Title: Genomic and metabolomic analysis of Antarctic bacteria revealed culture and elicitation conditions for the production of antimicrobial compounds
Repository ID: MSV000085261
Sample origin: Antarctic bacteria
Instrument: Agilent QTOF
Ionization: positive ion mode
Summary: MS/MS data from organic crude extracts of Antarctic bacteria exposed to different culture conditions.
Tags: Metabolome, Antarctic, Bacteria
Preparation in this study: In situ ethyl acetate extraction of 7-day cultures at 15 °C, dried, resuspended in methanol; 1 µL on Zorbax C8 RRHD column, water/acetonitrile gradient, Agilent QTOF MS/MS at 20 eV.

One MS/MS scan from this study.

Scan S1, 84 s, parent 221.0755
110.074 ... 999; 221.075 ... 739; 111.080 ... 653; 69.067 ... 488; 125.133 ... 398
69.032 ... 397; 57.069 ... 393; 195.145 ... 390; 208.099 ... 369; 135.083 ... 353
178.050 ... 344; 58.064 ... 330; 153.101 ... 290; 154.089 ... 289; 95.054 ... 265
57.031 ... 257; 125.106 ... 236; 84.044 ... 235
Small ions: 84.044 C4H6NO+, 58.064 C3H8N+, 57.069 C4H9+.
